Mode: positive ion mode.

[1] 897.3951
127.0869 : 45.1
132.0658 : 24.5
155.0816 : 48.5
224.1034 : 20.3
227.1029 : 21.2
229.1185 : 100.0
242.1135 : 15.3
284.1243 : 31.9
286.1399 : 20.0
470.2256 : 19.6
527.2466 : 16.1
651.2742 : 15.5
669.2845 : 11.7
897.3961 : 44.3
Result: C37H57N10O16+; most likely C37H56N10O16 as [M+H]+. No structure assigned. (p = 0.77). Eluted at 1.3 min.
Annotated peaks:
- m/z 127.0869 C6H11N2O+
- m/z 132.0658 C5H10NO3+
- m/z 155.0816 C7H11N2O2+
- m/z 224.1034 C10H14N3O3+
- m/z 227.1029 C10H15N2O4+
- m/z 229.1185 C10H17N2O4+
- m/z 242.1135 C10H16N3O4+
- m/z 284.1243 C12H18N3O5+
- m/z 286.1399 C12H20N3O5+
- m/z 897.3961 C37H57N10O16+ precursor

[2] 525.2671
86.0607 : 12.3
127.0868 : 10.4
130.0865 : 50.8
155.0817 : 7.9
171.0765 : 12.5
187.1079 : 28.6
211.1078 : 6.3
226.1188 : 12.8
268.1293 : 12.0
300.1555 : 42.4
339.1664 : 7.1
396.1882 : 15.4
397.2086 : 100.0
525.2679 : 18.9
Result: Tentative composition C23H37N6O8+. This ion alone may not settle the call. (p = 0.61). Eluted at 1.3 min.
Annotated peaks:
- m/z 86.0607 C4H8NO+
- m/z 127.0868 C6H11N2O+
- m/z 130.0865 C6H12NO2+
- m/z 155.0817 C7H11N2O2+
- m/z 171.0765 C7H11N2O3+
- m/z 187.1079 C8H15N2O3+
- m/z 211.1078 C10H15N2O3+
- m/z 226.1188 C10H16N3O3+
- m/z 268.1293 C12H18N3O4+
- m/z 300.1555 C13H22N3O5+
- m/z 339.1664 C15H23N4O5+
- m/z 396.1882 C17H26N5O6+
- m/z 397.2086 C18H29N4O6+
- m/z 525.2679 C23H37N6O8+ precursor

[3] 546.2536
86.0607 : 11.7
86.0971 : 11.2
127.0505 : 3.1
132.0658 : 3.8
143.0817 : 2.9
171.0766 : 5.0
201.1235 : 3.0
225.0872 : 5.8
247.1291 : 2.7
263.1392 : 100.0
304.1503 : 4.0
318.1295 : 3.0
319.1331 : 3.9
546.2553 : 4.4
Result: Low-mass fragments fit 86.0971 C5H12N+, 86.0607 C4H8NO+. No confident formula. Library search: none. Eluted at 1.4 min.

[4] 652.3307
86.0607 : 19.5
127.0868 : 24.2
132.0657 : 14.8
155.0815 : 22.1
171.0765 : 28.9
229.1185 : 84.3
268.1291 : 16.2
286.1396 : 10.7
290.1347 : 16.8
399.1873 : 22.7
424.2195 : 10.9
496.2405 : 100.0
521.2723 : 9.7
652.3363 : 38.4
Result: C29H46N7O10+; most likely C29H45N7O10 as [M+H]+. No structure assigned. (p = 0.77). Eluted at 1.4 min.
Annotated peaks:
- m/z 86.0607 C4H8NO+
- m/z 127.0868 C6H11N2O+
- m/z 132.0657 C5H10NO3+
- m/z 155.0815 C7H11N2O2+
- m/z 171.0765 C7H11N2O3+
- m/z 229.1185 C10H17N2O4+
- m/z 268.1291 C12H18N3O4+
- m/z 286.1396 C12H20N3O5+
- m/z 290.1347 C11H20N3O6+
- m/z 399.1873 C17H27N4O7+
- m/z 496.2405 C22H34N5O8+
- m/z 521.2723 C24H37N6O7+
- m/z 652.3363 C29H46N7O10+ precursor

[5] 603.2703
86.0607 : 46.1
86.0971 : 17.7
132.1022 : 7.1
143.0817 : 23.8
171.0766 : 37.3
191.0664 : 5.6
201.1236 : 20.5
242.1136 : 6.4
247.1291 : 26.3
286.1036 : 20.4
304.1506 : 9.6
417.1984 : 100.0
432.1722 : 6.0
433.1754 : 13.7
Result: Low-mass fragments fit 171.0766 C7H11N2O3+, 143.0817 C6H11N2O2+, 132.1022 C6H14NO2+, 86.0971 C5H12N+, 86.0607 C4H8NO+. No confident formula. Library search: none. Eluted at 1.4 min.

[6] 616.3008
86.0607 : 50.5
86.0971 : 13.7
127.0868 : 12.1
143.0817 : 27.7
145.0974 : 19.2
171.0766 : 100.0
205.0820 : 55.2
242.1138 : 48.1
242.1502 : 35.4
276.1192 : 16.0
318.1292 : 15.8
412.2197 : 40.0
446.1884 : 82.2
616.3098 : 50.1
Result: Low-mass fragments fit 171.0766 C7H11N2O3+, 145.0974 C6H13N2O2+, 143.0817 C6H11N2O2+, 127.0868 C6H11N2O+, 86.0971 C5H12N+, 86.0607 C4H8NO+. No confident formula. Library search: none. Eluted at 1.5 min.

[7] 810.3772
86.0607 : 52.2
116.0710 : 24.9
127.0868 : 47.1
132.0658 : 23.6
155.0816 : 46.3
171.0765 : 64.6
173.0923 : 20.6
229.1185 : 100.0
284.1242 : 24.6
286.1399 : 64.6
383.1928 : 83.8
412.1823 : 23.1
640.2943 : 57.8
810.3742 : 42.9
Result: Low-mass fragments fit 173.0923 C7H13N2O3+, 171.0765 C7H11N2O3+, 155.0816 C7H11N2O2+, 132.0658 C5H10NO3+, 127.0868 C6H11N2O+, 116.0710 C5H10NO2+, 86.0607 C4H8NO+. No confident formula. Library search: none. Eluted at 1.5 min.

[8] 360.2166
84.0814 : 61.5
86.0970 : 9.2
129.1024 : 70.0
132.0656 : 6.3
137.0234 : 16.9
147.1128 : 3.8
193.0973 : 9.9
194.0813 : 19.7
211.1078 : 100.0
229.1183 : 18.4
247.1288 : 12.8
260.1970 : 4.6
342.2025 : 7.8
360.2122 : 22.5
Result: Low-mass fragments fit 132.0656 C5H10NO3+, 129.1024 C6H13N2O+, 86.0970 C5H12N+, 84.0814 C5H10N+. Tentative formulas, best first: C15H31N5O3P+, score 0.11. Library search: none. Eluted at 1.5 min.

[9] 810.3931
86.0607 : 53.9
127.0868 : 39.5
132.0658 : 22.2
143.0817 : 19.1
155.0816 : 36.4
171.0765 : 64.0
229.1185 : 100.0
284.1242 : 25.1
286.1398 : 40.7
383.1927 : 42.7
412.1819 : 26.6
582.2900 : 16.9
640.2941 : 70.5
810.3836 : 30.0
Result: Low-mass fragments fit 171.0765 C7H11N2O3+, 155.0816 C7H11N2O2+, 143.0817 C6H11N2O2+, 132.0658 C5H10NO3+, 127.0868 C6H11N2O+, 86.0607 C4H8NO+. No confident formula. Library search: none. Eluted at 1.5 min.

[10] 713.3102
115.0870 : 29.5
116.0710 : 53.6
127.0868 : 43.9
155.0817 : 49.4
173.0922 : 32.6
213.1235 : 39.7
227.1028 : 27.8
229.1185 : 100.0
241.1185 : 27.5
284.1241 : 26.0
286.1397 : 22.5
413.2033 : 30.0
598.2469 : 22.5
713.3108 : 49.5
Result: Tentative composition C29H45N8O13+. This ion alone may not settle the call. (p = 0.69). Eluted at 1.6 min.
Annotated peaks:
- m/z 115.0870 C5H11N2O+
- m/z 116.0710 C5H10NO2+
- m/z 127.0868 C6H11N2O+
- m/z 155.0817 C7H11N2O2+
- m/z 173.0922 C7H13N2O3+
- m/z 213.1235 C10H17N2O3+
- m/z 227.1028 C10H15N2O4+
- m/z 229.1185 C10H17N2O4+
- m/z 241.1185 C11H17N2O4+
- m/z 284.1241 C12H18N3O5+
- m/z 286.1397 C12H20N3O5+
- m/z 598.2469 C24H36N7O11+
- m/z 713.3108 C29H45N8O13+ precursor

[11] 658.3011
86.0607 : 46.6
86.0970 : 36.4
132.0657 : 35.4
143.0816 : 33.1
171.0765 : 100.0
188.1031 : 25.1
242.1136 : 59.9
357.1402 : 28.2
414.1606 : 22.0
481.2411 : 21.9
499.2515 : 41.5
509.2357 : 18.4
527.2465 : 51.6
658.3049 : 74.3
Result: C27H44N7O12+; most likely C27H43N7O12 as [M+H]+. No structure assigned. (p = 0.81). Eluted at 1.7 min.
Annotated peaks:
- m/z 86.0607 C4H8NO+
- m/z 86.0970 C5H12N+
- m/z 132.0657 C5H10NO3+
- m/z 143.0816 C6H11N2O2+
- m/z 171.0765 C7H11N2O3+
- m/z 188.1031 C7H14N3O3+
- m/z 242.1136 C10H16N3O4+
- m/z 527.2465 C22H35N6O9+
- m/z 658.3049 C27H44N7O12+ precursor

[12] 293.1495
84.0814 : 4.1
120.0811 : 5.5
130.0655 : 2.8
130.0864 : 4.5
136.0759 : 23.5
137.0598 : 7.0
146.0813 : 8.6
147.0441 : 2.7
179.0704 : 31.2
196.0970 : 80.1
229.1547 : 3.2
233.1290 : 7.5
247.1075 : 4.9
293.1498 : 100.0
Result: C15H21N2O4+; most likely C15H20N2O4 as [M+H]+. No structure assigned. Likely class: Carboxylic acids and derivatives. (p = 0.82). Eluted at 1.8 min.
Annotated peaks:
- m/z 84.0814 C5H10N+
- m/z 120.0811 C8H10N+
- m/z 130.0864 C6H12NO2+
- m/z 136.0759 C8H10NO+
- m/z 137.0598 C8H9O2+
- m/z 146.0813 C6H12NO3+
- m/z 179.0704 C10H11O3+
- m/z 196.0970 C10H14NO3+ (loss of C5H7NO)
- m/z 233.1290 C13H17N2O2+ (loss of C2H4O2)
- m/z 247.1075 C13H15N2O3+ (loss of C2H6O)
- m/z 293.1498 C15H21N2O4+ precursor

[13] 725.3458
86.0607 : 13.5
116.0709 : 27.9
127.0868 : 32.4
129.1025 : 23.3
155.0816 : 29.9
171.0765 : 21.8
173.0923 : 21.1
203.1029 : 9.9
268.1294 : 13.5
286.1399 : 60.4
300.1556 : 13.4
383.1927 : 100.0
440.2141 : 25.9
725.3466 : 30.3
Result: Low-mass fragments fit 173.0923 C7H13N2O3+, 171.0765 C7H11N2O3+, 129.1025 C6H13N2O+, 127.0868 C6H11N2O+, 116.0709 C5H10NO2+, 86.0607 C4H8NO+. Tentative formulas, best first: C30H53N4O16+, score 0.25. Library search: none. Eluted at 1.8 min.

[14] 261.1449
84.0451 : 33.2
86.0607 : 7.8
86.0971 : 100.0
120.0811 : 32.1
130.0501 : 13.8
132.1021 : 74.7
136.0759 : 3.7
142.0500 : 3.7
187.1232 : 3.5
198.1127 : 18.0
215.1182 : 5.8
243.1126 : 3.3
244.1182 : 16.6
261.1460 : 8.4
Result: [M+H]+ of C11H20N2O5; a weak lead is gamma-Glutamylleucine, CC(C)CC(NC(=O)CCC(N)C(=O)O)C(=O)O or something close to it. Likely class: Carboxylic acids and derivatives. (p = 0.56). Eluted at 1.9 min.
Candidates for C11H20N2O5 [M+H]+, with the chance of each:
- gamma-Glutamylleucine, CC(C)CC(NC(=O)CCC(N)C(=O)O)C(=O)O: 0.56
- gamma-Glu-Ile, CCC(C)C(NC(=O)CCC(N)C(=O)O)C(=O)O: 0.15
- 2-[[(4S)-4-amino-4-carboxybutanoyl]amino]hexanoic acid, CCCCC(NC(=O)CCC(N)C(=O)O)C(=O)O: 0.08
- none of these: 0.21
Annotated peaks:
- m/z 84.0451 C4H6NO+
- m/z 86.0607 C4H8NO+
- m/z 86.0971 C5H12N+
- m/z 120.0811 C8H10N+
- m/z 130.0501 C5H8NO3+
- m/z 132.1021 C6H14NO2+
- m/z 198.1127 C10H16NO3+ (loss of CH5NO2)
- m/z 244.1182 C11H18NO5+ (loss of NH3)
- m/z 261.1460 C11H21N2O5+ precursor

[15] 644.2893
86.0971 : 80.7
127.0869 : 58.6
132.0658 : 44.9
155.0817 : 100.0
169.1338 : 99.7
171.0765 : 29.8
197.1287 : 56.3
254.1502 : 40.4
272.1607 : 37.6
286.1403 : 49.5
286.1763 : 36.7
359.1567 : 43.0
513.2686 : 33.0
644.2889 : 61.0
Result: Tentative composition C26H42N7O12+. This ion alone may not settle the call. (p = 0.56). Eluted at 1.9 min.
Annotated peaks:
- m/z 86.0971 C5H12N+
- m/z 127.0869 C6H11N2O+
- m/z 132.0658 C5H10NO3+
- m/z 155.0817 C7H11N2O2+
- m/z 169.1338 C9H17N2O+
- m/z 171.0765 C7H11N2O3+
- m/z 197.1287 C10H17N2O2+
- m/z 254.1502 C12H20N3O3+
- m/z 272.1607 C12H22N3O4+
- m/z 286.1403 C12H20N3O5+
- m/z 286.1763 C13H24N3O4+
- m/z 644.2889 C26H42N7O12+ precursor

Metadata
Species: Alteromonas
Acquired on: Q Exactive
Genotype: wild type
Extract: PPL SPE, acidified to pH 2
Medium: iron-supplemented medium
Study: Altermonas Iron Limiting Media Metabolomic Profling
Tags: Altermonas, Petrobactin, Siderophores, Metabolomics
Repository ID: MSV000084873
